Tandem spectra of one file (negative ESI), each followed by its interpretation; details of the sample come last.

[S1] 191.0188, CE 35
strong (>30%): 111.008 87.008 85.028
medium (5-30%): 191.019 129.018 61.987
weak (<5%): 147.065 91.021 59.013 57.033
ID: Best ion formula, uncertain: C6H7O7-. This spectrum alone may not be enough to confirm it. tR 6.0 min.

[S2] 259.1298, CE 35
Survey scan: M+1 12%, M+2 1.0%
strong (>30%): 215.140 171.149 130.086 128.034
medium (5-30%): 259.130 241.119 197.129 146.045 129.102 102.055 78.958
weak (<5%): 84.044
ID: Best ion formula, uncertain: C11H19N2O5-. This spectrum alone may not be enough to confirm it. tR 6.3 min.

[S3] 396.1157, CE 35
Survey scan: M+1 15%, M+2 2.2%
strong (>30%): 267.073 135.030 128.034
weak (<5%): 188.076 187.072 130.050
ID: Losses from the precursor: C5H7NO3 to 267.073. No formula scored well. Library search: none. tR 4.9 min.

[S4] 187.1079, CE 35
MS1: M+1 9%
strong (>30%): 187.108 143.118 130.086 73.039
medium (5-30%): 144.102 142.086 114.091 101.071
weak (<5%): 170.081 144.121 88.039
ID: Best ion formula, uncertain: C8H15N2O3-. This spectrum alone may not be enough to confirm it. tR 4.3 min.

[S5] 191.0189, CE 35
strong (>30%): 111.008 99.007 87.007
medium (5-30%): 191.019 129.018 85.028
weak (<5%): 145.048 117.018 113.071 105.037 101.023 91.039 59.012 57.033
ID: Best ion formula, uncertain: C6H7O7-. This spectrum alone may not be enough to confirm it. tR 5.0 min.

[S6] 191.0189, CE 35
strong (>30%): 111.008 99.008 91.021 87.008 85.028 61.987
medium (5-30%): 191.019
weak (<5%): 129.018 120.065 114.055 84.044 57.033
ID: Best ion formula, uncertain: C6H7O7-. This spectrum alone may not be enough to confirm it. tR 5.5 min.

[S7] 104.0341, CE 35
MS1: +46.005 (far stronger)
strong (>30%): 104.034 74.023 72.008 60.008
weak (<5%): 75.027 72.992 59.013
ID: Losses from the precursor: CH2O to 74.023, CH4O to 72.008. No formula scored well. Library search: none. tR 5.2 min.

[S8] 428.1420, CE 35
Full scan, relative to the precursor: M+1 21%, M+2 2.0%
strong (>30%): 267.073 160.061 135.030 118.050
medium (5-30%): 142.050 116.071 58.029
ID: No formula scored well. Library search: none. tR 5.1 min.

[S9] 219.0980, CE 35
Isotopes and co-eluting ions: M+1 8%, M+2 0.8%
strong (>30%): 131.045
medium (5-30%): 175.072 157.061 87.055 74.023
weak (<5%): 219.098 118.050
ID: Losses from the precursor: C5H8O4 to 87.055. Fragments with one fitting formula: 157.061 C6H9N2O3-. No formula scored well. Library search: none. tR 6.2 min.

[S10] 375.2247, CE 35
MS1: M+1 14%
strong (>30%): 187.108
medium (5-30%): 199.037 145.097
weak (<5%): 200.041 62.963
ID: The ion at 187.108 would be the monomer if this is a proton-bound dimer. Candidate ion formulas, none certain: C16H31N4O6- 0.15. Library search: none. tR 6.2 min.

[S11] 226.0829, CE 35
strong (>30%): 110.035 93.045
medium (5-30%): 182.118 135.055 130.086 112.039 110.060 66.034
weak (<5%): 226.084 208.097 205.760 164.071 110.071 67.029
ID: [M-H]- of C9H13N3O4, probably Deoxycytidine, N=c1ccn(C2CC(O)C(CO)O2)c(O)n1. tR 4.5 min.

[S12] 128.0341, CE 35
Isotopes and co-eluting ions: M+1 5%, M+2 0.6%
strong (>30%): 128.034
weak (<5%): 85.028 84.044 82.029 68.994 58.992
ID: Losses from the precursor: HNCO to 85.028, CO2 to 84.044, CH2O2 to 82.029. No formula scored well. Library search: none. tR 4.1 min.

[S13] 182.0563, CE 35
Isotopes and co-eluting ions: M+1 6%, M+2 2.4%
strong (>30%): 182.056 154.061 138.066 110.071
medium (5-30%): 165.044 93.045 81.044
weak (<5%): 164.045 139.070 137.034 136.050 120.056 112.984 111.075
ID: Losses from the precursor: CO to 154.061, CO2 to 138.066. No formula scored well. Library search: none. tR 6.2 min.

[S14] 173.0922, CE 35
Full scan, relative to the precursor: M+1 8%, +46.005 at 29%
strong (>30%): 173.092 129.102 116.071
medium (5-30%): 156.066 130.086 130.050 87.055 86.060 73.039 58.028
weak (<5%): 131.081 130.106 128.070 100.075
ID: Best ion formula, uncertain: C7H13N2O3-. Another ion of the same compound would help confirm this. tR 5.3 min.

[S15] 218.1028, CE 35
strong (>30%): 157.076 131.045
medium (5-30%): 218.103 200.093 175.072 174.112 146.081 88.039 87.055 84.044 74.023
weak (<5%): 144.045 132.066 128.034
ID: Best ion formula, uncertain: C9H16NO5-. Much of the strong signal is not assigned to this ion. tR 5.3 min.

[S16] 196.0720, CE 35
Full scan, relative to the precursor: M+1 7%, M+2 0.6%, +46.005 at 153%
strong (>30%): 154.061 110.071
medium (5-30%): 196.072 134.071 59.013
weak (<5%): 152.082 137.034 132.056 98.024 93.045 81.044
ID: Composition C8H10N3O3-; not identified further. tR 5.4 min.

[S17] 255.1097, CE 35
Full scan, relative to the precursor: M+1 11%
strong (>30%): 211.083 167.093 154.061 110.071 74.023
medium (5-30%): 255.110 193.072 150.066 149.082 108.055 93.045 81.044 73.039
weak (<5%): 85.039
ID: Best ion formula, uncertain: C10H15N4O4-. This spectrum alone may not be enough to confirm it. tR 6.2 min.

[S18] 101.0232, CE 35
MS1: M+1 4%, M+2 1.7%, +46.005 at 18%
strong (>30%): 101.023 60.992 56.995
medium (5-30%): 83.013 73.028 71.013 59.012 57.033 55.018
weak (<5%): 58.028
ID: Losses from the precursor: CO to 73.028, CH2O to 71.013, CO2 to 57.033. No formula scored well. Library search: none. tR 6.4 min.

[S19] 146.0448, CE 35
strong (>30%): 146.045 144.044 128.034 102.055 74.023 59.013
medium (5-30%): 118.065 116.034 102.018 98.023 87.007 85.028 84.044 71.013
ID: Losses from the precursor: H2O to 128.034, CO2 to 102.055. No formula scored well. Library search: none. The spectrum may be mixed. tR 4.6 min.

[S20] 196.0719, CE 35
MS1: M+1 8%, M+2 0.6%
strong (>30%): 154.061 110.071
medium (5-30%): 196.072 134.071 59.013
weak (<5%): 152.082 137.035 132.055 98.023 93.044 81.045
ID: Composition C8H10N3O3-; not identified further. tR 4.5 min.

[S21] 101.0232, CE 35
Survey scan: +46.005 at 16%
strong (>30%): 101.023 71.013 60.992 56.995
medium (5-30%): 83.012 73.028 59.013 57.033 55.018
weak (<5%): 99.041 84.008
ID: Losses from the precursor: CO to 73.028, CH2O to 71.013, C2H2O to 59.013, CO2 to 57.033. No formula scored well. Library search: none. tR 4.9 min.

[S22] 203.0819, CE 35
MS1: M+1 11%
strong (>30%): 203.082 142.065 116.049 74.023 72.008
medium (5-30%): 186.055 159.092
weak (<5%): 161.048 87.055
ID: Best ion formula, uncertain: C11H11N2O2-. This spectrum alone may not be enough to confirm it. tR 5.5 min.

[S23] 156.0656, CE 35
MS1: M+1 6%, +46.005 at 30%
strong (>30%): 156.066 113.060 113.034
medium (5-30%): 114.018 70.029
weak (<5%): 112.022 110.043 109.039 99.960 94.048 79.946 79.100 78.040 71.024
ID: Losses from the precursor: C3H6 to 114.018, HNCO to 113.060. No formula scored well. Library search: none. tR 6.2 min.

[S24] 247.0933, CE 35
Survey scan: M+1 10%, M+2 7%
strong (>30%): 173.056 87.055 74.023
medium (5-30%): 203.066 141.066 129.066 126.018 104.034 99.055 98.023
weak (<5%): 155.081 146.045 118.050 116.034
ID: Best ion formula, uncertain: C9H15N2O6-. Another ion of the same compound would help confirm this. tR 5.4 min.

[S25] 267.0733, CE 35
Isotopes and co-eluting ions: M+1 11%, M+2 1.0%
strong (>30%): 135.030 [C4H7O5-]
medium (5-30%): 267.073 [C10H11N4O5- precursor]
ID: [M-H]- of C10H12N4O5; best candidate, uncertain: Inosine, O=c1nc[nH]c2c1ncn2C1OC(CO)C(O)C1O. This scan alone may not settle the call. Confidence 0.68. tR 5.2 min.
Structure candidates for C10H12N4O5 [M-H]-, most likely first: Inosine, O=c1nc[nH]c2c1ncn2C1OC(CO)C(O)C1O (0.68); Allopurinol riboside, OCC1OC(n2ncc3c(O)ncnc32)C(O)C1O (0.05); not listed (0.27)

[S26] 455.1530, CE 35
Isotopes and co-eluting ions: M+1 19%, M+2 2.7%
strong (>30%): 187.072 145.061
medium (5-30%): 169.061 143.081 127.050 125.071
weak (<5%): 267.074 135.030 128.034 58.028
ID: No formula scored well. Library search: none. tR 5.0 min.

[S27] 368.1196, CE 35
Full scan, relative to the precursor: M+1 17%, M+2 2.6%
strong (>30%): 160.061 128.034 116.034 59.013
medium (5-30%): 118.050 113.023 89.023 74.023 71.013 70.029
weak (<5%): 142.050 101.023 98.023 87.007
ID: Best ion formula, uncertain: C13H22NO11-. tR 4.5 min.

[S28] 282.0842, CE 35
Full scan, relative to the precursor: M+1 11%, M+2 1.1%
strong (>30%): 150.041 [C4H8NO5-]
medium (5-30%): 282.084 [C10H12N5O5- precursor] 133.014 [C4H5O5-]
weak (<5%): 218.112
ID: [M-H]- of C10H13N5O5, probably Guanosine, Nc1nc2c(ncn2C2OC(CO)C(O)C2O)c(=O)[nH]1. Class: Purine nucleosides. Confidence 0.82. tR 6.1 min.
Structure candidates for C10H13N5O5 [M-H]-, most likely first: Guanosine, Nc1nc2c(ncn2C2OC(CO)C(O)C2O)c(=O)[nH]1 (0.82); not listed (0.18)

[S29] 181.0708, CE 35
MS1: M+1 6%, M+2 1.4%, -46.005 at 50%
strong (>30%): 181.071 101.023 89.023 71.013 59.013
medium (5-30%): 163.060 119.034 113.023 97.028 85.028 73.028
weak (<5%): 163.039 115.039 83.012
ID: Best ion formula, uncertain: C6H13O6-. This spectrum alone may not be enough to confirm it. tR 4.6 min.

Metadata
Source: Saccharomyces cerevisiae
Acquired on: Thermo Q Exactive Orbitrap
Preparation in this study: Cells washed with ammonium acetate, extracted in 80% methanol at -80C, dried and reconstituted in 50% acetonitrile; HILIC (ZIC-pHILIC, pH 9.7) on Vanquish UHPLC with Q Exactive, polarity switching, full scan 70-1000.
Genotype: histone H3 H113N mutant
Extract: 80% methanol
Material: yeast cells
Medium: yeast Synthetic Complete Medium
Title: A pathogenic role for histone H3 copper reductase activity in a yeast model of Friedreich’s Ataxia
